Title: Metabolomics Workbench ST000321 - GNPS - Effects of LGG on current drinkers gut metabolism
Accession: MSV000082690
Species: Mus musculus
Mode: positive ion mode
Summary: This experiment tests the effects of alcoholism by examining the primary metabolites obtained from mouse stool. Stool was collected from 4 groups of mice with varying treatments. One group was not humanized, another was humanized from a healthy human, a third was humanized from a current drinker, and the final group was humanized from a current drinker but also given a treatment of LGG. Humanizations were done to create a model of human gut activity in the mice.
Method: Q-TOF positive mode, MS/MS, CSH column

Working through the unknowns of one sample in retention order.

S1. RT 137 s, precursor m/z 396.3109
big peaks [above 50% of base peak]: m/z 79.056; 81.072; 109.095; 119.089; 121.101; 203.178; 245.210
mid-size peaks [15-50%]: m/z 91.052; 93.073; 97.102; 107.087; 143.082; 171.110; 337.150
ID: Ion C23H42NO4+, likely [M+NH4]+ of C23H38O4; structure open. Some main peaks are unassigned, so the spectrum may be mixed.

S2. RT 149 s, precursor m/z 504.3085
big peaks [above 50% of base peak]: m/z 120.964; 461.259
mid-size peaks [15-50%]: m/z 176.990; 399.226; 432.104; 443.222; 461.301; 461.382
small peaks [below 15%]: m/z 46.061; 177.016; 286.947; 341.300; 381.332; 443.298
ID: Ion formula probably C23H48NNaO7P+. This scan alone may not settle the call. Some main peaks are unassigned, so the spectrum may be mixed.

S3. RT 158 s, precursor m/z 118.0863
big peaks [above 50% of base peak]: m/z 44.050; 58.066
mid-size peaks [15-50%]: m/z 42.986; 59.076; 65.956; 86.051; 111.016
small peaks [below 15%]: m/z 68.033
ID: The ion is C5H12NO2+.

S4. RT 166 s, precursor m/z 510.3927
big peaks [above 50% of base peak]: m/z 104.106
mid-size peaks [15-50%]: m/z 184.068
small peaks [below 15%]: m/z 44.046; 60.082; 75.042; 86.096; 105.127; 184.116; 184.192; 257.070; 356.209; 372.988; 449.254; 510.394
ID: Fragments with one fitting formula: 104.106 C5H14NO+, 86.096 C5H12N+. Commonly read as 104.106 (choline), though other structures fit.

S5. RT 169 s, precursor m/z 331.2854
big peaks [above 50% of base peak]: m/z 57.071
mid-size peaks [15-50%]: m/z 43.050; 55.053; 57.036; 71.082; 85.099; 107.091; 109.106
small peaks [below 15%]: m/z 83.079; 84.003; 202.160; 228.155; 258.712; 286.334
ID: Ion formula probably C19H39O4+. Some main peaks are unassigned, so the spectrum may be mixed.

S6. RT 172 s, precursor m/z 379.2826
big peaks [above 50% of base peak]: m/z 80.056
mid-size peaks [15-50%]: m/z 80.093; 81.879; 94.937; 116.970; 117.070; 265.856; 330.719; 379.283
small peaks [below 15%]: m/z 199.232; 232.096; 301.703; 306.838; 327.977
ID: The ion is C21H40NaO4+. Another ion of the same compound would help confirm this. Some main peaks are unassigned, so the spectrum may be mixed.

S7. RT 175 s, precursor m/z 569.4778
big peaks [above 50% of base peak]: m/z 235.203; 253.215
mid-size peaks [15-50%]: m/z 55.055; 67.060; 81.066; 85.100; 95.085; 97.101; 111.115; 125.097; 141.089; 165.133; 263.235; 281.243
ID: Ion formula probably C34H65O6+. Some main peaks are unassigned, so the spectrum may be mixed.

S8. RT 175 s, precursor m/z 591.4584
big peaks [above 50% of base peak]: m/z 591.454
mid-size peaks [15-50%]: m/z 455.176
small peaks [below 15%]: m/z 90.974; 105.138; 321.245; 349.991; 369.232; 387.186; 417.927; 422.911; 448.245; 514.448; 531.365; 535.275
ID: Ion formula probably C34H64NaO6+. Another ion of the same compound would help confirm this.

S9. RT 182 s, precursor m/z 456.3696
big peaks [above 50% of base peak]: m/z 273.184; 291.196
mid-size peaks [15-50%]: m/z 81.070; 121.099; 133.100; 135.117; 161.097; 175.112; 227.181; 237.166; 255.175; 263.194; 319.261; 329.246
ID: Fragments with one fitting formula: 135.117 C10H15+, 133.100 C10H13+.

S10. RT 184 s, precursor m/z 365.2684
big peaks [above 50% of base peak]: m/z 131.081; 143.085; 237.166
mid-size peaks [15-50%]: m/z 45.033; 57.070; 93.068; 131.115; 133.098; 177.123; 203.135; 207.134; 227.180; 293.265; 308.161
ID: Ion formula probably C22H37O4+. Some main peaks are unassigned, so the spectrum may be mixed.

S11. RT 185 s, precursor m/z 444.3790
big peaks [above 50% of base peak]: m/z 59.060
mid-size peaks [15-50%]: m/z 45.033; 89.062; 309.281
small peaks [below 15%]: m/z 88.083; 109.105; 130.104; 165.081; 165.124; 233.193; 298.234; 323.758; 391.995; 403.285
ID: Fragments with one fitting formula: 59.060 C2H7N2+, 45.033 C2H5O+.

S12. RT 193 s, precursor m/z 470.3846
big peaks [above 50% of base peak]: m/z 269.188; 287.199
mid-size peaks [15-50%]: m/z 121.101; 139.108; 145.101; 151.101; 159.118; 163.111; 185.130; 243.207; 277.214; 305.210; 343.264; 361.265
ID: Ion formula probably C27H52NO5+. Some main peaks are unassigned, so the spectrum may be mixed.

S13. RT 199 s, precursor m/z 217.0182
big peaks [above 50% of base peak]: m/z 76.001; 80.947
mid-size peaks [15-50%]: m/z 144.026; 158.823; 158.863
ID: Likely inorganic or metal-containing ion. Confidence 0.65.

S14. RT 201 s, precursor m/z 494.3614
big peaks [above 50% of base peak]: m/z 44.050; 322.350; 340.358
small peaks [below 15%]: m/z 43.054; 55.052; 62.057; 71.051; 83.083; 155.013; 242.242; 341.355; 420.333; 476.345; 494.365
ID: The ion is C25H53NO6P+.

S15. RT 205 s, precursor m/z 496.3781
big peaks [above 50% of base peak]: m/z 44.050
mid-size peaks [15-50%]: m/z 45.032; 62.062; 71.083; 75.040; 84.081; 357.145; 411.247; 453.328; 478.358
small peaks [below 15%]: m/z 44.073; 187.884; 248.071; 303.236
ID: Fragments with one fitting formula: 84.081 C5H10N+, 44.050 C2H6N+. Commonly read as 84.081 (lysine or pipecolate immonium), though other structures fit.

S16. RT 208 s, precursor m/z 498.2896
big peaks [above 50% of base peak]: m/z 126.021 [C2H8NO3S+]
mid-size peaks [15-50%]: m/z 199.145; 337.259 [C20H35NO3+•]; 355.257; 462.269; 480.284
small peaks [below 15%]: m/z 81.071; 119.085 [C9H11+]; 159.115; 185.131 [C14H17+]; 215.144; 227.143; 278.143; 444.258
ID: Ion C26H44NO6S+, likely [M+H]+ of C26H43NO6S; structure open. Class: Steroids and steroid derivatives. Confidence 0.76.

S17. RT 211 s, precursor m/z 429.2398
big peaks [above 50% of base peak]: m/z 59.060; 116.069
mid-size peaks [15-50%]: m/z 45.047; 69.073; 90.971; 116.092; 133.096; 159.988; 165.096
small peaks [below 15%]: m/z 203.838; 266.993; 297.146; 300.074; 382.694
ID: Fragments with one fitting formula: 133.096 C5H13N2O2+, 59.060 C2H7N2+.

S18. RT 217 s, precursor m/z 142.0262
big peaks [above 50% of base peak]: m/z 44.050 [C2H6N+ loss of H3PO4]
small peaks [below 15%]: m/z 41.785; 43.214; 44.097; 47.596; 50.668; 74.977; 76.633; 101.618; 111.548; 120.332; 128.074
ID: Tentatively Ethanolamine phosphate, NCCOP(=O)(O)O (C2H8NO4P, [M+H]+). Confidence 0.68.
Candidates for C2H8NO4P [M+H]+, with the chance of each: Ethanolamine phosphate, NCCOP(=O)(O)O: 68% | other: 32%

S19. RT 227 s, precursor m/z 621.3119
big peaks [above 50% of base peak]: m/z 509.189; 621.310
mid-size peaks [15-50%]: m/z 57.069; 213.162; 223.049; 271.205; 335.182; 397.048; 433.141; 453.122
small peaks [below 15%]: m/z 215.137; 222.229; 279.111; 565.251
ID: The ion is C33H51O7P2+. This scan alone may not settle the call.

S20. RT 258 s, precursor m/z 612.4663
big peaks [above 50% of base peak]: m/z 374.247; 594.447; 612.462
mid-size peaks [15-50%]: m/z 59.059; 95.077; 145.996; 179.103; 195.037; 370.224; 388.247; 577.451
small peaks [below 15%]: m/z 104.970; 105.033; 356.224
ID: Ion formula probably C35H66NO5S+.

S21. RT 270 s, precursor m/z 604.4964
big peaks [above 50% of base peak]: m/z 334.239 [C17H36NO3S+]; 352.253
mid-size peaks [15-50%]: m/z 380.281 [C19H42NO4S+]; 586.486 [C34H68NO4S+ loss of H2O]
small peaks [below 15%]: m/z 57.076; 59.061; 81.069 [C6H9+]; 124.004; 243.250; 256.266; 264.178 [C12H26NO5+]; 362.276; 542.477 [C32H64NO5+ loss of C2H6S]; 586.553
ID: Ion formula probably C34H70NO5S+. Class: Fatty Acyls. Confidence 0.80.

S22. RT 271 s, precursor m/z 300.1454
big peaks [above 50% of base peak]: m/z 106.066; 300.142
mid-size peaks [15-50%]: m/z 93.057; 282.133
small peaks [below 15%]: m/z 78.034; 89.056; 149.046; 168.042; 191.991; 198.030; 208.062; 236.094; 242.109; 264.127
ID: Mass differences fit H2O to 282.133. Fragments with one fitting formula: 78.034 C5H4N+.

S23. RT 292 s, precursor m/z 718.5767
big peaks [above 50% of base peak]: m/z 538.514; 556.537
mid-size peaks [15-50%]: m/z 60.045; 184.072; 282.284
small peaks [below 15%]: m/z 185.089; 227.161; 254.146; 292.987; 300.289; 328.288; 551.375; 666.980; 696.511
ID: Ion formula probably C40H81NO7P+.

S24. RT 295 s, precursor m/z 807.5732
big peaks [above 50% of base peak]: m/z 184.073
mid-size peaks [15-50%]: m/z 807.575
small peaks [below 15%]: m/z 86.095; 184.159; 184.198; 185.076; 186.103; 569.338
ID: A weak lead: PC 38:6, C46H80NO8P, [M+H]+. The selected precursor is its M+1 isotope peak. Confidence 0.57.

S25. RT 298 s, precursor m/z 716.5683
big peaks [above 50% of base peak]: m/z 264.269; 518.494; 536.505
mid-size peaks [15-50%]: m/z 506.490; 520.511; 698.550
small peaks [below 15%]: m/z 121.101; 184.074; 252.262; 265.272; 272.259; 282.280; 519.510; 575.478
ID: The ion is C40H78NO9+. This scan alone may not settle the call.

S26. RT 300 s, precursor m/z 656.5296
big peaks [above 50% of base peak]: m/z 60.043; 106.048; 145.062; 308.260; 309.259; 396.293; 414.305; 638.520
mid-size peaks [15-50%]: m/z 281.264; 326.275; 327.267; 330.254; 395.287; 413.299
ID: The ion is C37H71N2O7+. Class: Carboxylic acids and derivatives. The selected precursor is its M+1 isotope peak. Confidence 0.95.

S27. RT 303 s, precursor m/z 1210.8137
big peaks [above 50% of base peak]: m/z 259.170
mid-size peaks [15-50%]: m/z 1007.585; 1063.642
small peaks [below 15%]: m/z 259.256; 260.176; 471.230; 675.360; 731.419; 749.420; 783.325; 839.424 [C39H60N8NaO11+]; 951.506; 969.557 [C47H78N8NaO12+]; 1119.698
ID: Ion formula probably C61H109N11NaO12+. Confidence 0.59.
Candidates for C61H109N11O12 [M+Na]+, with the chance of each: Cyclosporin B, CC=CCC(C)C(O)C1C(=O)NC(C)C(=O)N(C)CC(=O)N(C)C(CC(C)C)C(=O)NC(C(C)C)C(=O)N(C)C(CC(C)C)C(=O)NC(C)C(=O)NC(C)C(=O)N(C)C(CC(C)C)C(=O)N(C)C(CC(C)C)C(=O)N(C)C(C(C)C)C(=O)N1C: 5% | Cyclosporin E, CC=CCC(C)C(O)C1C(=O)NC(CC)C(=O)N(C)CC(=O)N(C)C(CC(C)C)C(=O)NC(C(C)C)C(=O)N(C)C(CC(C)C)C(=O)NC(C)C(=O)NC(C)C(=O)N(C)C(CC(C)C)C(=O)N(C)C(CC(C)C)C(=O)NC(C(C)C)C(=O)N1C: 5% | other: 90%

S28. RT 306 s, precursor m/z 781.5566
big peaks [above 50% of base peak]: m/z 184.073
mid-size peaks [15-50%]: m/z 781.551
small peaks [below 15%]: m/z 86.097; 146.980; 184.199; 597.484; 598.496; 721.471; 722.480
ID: The ion is C42H80NNaO8P+. Class: Glycerophospholipids. The selected precursor is its M+1 isotope peak. Confidence 0.94.

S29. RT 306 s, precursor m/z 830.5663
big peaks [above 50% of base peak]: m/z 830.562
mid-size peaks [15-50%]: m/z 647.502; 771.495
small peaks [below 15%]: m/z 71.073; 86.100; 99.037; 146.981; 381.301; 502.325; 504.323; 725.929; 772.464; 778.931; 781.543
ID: Ion formula probably C46H82NNaO8P+.
